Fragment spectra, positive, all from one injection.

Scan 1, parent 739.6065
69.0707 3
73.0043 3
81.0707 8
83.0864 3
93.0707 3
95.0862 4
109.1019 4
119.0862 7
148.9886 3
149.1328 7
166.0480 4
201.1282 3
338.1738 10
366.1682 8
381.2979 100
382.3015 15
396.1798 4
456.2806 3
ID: Low-mass fragments fit 149.1328 C11H17+, 119.0862 C9H11+, 81.0707 C6H9+. Retention time: 54.1 min.

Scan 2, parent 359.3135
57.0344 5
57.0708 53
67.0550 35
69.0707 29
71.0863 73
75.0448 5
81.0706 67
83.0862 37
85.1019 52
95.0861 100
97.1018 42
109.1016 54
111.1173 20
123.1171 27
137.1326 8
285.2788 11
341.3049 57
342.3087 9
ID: Low-mass fragments fit 137.1326 C10H17+, 123.1171 C9H15+, 111.1173 C8H15+, 109.1016 C8H13+, 97.1018 C7H13+, 95.0861 C7H11+, 85.1019 C6H13+, 83.0862 C6H11+, 81.0706 C6H9+, 71.0863 C5H11+, 69.0707 C5H9+, 67.0550 C5H7+, 57.0708 C4H9+. Retention time: 54.1 min.

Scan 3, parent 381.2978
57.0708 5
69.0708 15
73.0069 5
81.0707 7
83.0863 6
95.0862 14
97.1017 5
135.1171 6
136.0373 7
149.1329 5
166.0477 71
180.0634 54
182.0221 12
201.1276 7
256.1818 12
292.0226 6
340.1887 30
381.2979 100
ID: Low-mass fragments fit 149.1329 C11H17+, 97.1017 C7H13+, 95.0862 C7H11+, 83.0863 C6H11+, 81.0707 C6H9+, 69.0708 C5H9+, 57.0708 C4H9+. Retention time: 54.2 min.

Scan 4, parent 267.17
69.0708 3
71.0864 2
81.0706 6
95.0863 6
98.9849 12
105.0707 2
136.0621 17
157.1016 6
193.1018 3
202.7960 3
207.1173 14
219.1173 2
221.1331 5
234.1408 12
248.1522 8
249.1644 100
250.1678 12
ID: Low-mass fragments fit 95.0863 C7H11+, 81.0706 C6H9+. Retention time: 54.2 min.

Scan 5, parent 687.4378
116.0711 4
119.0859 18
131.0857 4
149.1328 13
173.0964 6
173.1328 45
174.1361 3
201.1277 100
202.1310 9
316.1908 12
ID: Low-mass fragments fit 149.1328 C11H17+, 119.0859 C9H11+. Retention time: 54.2 min.

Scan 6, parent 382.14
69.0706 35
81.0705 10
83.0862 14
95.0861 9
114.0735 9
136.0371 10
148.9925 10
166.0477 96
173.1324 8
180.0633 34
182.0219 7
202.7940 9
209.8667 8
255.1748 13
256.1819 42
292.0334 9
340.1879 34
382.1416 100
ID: Low-mass fragments fit 95.0861 C7H11+, 83.0862 C6H11+, 81.0705 C6H9+, 69.0706 C5H9+. Retention time: 54.2 min.

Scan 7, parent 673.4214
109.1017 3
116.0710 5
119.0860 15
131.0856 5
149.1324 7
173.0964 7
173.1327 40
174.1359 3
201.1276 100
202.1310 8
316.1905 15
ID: Low-mass fragments fit 131.0856 C10H11+, 119.0860 C9H11+, 116.0710 C5H10NO2+. Retention time: 54.9 min.

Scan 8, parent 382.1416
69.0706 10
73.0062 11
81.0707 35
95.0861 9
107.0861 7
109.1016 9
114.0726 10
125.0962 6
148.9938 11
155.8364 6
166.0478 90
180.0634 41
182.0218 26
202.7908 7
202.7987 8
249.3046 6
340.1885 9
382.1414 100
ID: Low-mass fragments fit 109.1016 C8H13+, 107.0861 C8H11+, 95.0861 C7H11+, 81.0707 C6H9+, 69.0706 C5H9+. Retention time: 55.1 min.

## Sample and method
Organism: Aspergillus aculeatus
Mass spectrometer: Q Exactive
Study: FAC-MS A terreus
